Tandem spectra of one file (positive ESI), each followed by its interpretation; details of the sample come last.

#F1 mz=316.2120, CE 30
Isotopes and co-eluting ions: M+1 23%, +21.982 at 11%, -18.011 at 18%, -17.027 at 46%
84.0058 70
88.1120 100 C5H14N+
111.0437 67 C6H7O2+
139.1332 71
Assignment: Composition C16H30NO5+; not identified further. This scan alone may not settle the call. Observed at 914 s.

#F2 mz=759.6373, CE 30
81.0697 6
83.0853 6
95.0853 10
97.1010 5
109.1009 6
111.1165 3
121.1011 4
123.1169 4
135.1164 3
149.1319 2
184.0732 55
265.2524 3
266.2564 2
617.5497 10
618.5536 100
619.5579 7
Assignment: Tentative composition C43H88N2O6P+. The spectrum may be mixed. Observed at 915 s.

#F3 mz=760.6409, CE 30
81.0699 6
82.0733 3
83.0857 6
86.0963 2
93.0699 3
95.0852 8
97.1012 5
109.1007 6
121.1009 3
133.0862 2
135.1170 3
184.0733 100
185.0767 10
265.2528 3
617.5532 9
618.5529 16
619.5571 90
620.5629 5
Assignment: [M+H]+ of SM 38:1;O2, C43H87N2O6P. What was isolated is the M+1 isotope of that ion. The spectrum may be mixed. Observed at 915 s.

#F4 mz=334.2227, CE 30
54.0227 69
97.0648 94 C6H9O+
113.0596 100 C6H9O2+
131.0705 94 C6H11O3+
141.1599 65
Assignment: Composition C16H32NO6+; not identified further. This scan alone may not settle the call. The spectrum may be mixed. Observed at 915 s.

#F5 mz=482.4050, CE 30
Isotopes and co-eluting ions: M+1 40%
89.0595 91
133.0853 100
283.1741 51 C12H27O7+ (C13H29N lost)
452.2138 19
Assignment: Likely formula C25H52O7 ([M+NH4]+, ion C25H56NO7+). This scan alone may not settle the call. Observed at 915 s.
Chance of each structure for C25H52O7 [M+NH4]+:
25% CCCCCCCCCCCCCOCCOCCOCCOCCOCCOCCO
5% CCCCCCCCCCCC(C)OCCOCCOCCOCCOCCOCCO (in silico)
70% other

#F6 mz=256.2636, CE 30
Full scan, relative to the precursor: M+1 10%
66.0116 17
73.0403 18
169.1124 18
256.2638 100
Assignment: Tentative composition C16H34NO+. Possibly formed in the source. Observed at 916 s.

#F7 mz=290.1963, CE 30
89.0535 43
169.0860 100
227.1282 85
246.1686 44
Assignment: Tentative composition C14H28NO5+. The spectrum may be mixed. Observed at 916 s.

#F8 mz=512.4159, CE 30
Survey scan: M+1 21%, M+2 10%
61.0229 32
89.0597 83 C4H9O2+
106.0180 31
133.0865 100 C6H13O3+
283.2605 40
Assignment: Likely formula C26H54O8 ([M+NH4]+, ion C26H58NO8+). Observed at 916 s.
Chance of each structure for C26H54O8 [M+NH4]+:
29% Dodecylheptaglycol, CCCCCCCCCCCCOCCOCCOCCOCCOCCOCCOCCO
8% CCCCCCOCCOCCOCCOCCOCCOCCOCCOCCCCCC
6% CCCCCCCOCCOCCOCCOCCOCCOCCOCCOCCCCC
57% other

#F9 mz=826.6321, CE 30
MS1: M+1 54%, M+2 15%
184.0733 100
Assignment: Tentative composition C45H90NNaO8P+. Another ion of the same compound would help confirm this. Observed at 916 s.

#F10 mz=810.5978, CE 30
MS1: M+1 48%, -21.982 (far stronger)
86.0964 27 C5H12N+
95.0855 4
97.1008 3
146.9817 100 C2H5NaO4P+
184.0732 29
184.1783 3
279.0353 3
605.5508 28 C39H73O4+
606.5594 4
627.5316 58 C39H72NaO4+ (C5H14NO4P lost)
628.5623 86 C39H75NNaO3+ (C5H11O5P lost)
751.5255 39 C41H77NaO8P+ (C3H9N lost)
752.5543 64 C41H80NNaO7P+ (C3H6O lost)
810.5999 25 precursor
Assignment: Composition C44H86NNaO8P+; not identified further. This scan alone may not settle the call. Observed at 917 s.

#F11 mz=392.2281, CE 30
57.0697 12 C4H9+
71.0855 14 C5H11+
88.1121 9
113.0611 5
123.0804 7 C8H11O+
132.1115 6
149.0232 100 C8H5O3+
150.0264 40
167.0342 14 C8H7O4+
259.2563 5
Assignment: Tentative composition C18H34NO8+. The call may need more than this one scan. The spectrum may be mixed. Observed at 917 s.

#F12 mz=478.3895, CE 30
65.0555 28
88.1122 100 C5H14N+
104.0072 30
449.2840 23
Assignment: Tentative composition C29H52NO4+. This scan alone may not settle the call. The spectrum may be mixed. Observed at 917 s.

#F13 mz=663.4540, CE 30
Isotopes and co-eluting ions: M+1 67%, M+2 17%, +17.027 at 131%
273.7596 3
338.0710 3
439.2024 23 C26H32O4P+
495.2665 100 C30H40O4P+ (C12H24 lost)
496.2726 7
550.6287 3
551.3285 65 C34H48O4P+ (C8H16 lost)
551.4344 6
552.3310 3
607.3880 26
663.4637 9
Assignment: [M+H]+ of C42H63O4P, probably Tris(2,4-di-tert-butylphenyl)phosphate, CC(C)(C)c1ccc(OP(=O)(Oc2ccc(C(C)(C)C)cc2C(C)(C)C)Oc2ccc(C(C)(C)C)cc2C(C)(C)C)c(C(C)(C)C)c1. Class: Organic phosphoric acids and derivatives. Observed at 917 s.
Chance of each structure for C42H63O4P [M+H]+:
82% Tris(2,4-di-tert-butylphenyl)phosphate, CC(C)(C)c1ccc(OP(=O)(Oc2ccc(C(C)(C)C)cc2C(C)(C)C)Oc2ccc(C(C)(C)C)cc2C(C)(C)C)c(C(C)(C)C)c1
18% other

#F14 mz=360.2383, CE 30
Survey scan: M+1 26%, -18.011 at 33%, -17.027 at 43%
88.1116 100 C5H14N+
116.0842 85
151.8481 89
265.2041 84 C16H27NO2+•
Assignment: Composition C18H34NO6+; not identified further. This scan alone may not settle the call. Observed at 917 s.

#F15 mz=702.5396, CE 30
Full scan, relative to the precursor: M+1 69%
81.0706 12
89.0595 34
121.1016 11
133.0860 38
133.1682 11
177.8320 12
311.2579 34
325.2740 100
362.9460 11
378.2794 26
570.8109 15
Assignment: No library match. No confident formula. Low-mass fragments fit 133.0860 C6H13O3+, 89.0595 C4H9O2+. Possible markers: 133.0860 (polyethylene glycol unit), 89.0595 (polyethylene glycol unit). Observed at 918 s.

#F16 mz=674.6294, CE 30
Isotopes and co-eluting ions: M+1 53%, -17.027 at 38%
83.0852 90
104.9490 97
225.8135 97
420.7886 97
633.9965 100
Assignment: Reads as inorganic or metal-containing ion. Observed at 918 s.

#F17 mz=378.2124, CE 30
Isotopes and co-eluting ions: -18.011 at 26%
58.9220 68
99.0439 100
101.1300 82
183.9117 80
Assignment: Tentative composition C17H32NO8+. This scan alone may not settle the call. Much of the strong signal is not assigned to this ion. Observed at 918 s.

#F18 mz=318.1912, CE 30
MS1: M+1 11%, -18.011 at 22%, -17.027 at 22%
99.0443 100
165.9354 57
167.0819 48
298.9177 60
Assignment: Tentative composition C15H28NO6+. This scan alone may not settle the call. Much of the strong signal is not assigned to this ion. Observed at 918 s.

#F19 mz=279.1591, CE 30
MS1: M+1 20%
123.0803 8 C8H11O+ (C8H12O3 lost)
149.0232 100 C8H5O3+ (C8H18O lost)
180.0328 8
Assignment: Likely formula C16H22O4 ([M+H]+, ion C16H23O4+). Observed at 918 s.
Chance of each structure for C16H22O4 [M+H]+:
26% Dibutyl phthalate, CCCCOC(=O)c1ccccc1C(=O)OCCCC
5% Octyl hydrogen phthalate, CCCCCCCCOC(=O)c1ccccc1C(=O)O
5% Diisobutyl phthalate, CC(C)COC(=O)c1ccccc1C(=O)OCC(C)C
64% other

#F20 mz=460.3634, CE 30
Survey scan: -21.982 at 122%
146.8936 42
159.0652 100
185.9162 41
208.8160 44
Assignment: Tentative composition C25H50NO6+. This scan alone may not settle the call. Much of the strong signal is not assigned to this ion. Observed at 919 s.

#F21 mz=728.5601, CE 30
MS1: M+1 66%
94.0792 12
139.1293 10
206.9898 12
325.2759 28 C23H35N+•
337.2721 17
339.2889 100 C21H39O3+
386.1252 14
390.2773 17 C20H41NO4P+
Assignment: Likely formula C41H78NO7P ([M+H]+, ion C41H79NO7P+). Observed at 919 s.

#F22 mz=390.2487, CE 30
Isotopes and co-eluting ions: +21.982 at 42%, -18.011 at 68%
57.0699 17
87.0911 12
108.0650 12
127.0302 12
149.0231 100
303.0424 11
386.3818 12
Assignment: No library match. No confident formula. Low-mass fragments fit 108.0650 C3H10NO3+, 87.0911 C4H11N2+, 57.0699 C4H9+. Observed at 919 s.

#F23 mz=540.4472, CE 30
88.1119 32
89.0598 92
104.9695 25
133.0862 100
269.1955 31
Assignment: Tentative composition C28H62NO8+. Observed at 919 s.

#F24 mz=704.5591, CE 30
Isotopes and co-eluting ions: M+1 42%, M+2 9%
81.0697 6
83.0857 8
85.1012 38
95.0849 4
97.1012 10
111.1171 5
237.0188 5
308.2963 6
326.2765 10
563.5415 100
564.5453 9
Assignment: Composition C39H79NO7P+; not identified further. Observed at 919 s.

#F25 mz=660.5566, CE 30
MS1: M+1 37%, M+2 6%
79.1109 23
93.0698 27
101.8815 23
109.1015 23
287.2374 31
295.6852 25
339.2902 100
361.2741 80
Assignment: Composition C41H74NO5+; not identified further. Observed at 920 s.

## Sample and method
Organism: Caenorhabditis elegans
Mass spectrometer: Thermo Orbitrap ID-X Tribrid
Genotype: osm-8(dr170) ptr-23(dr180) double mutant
Method: positive mode lipidomics, C18
Time: day 1 adult
Material: whole worms (day 1 adults)
Medium: NGM plates with OP50, 51 mM NaCl
Sample metadata: sample source: C.Elegans tissue
Data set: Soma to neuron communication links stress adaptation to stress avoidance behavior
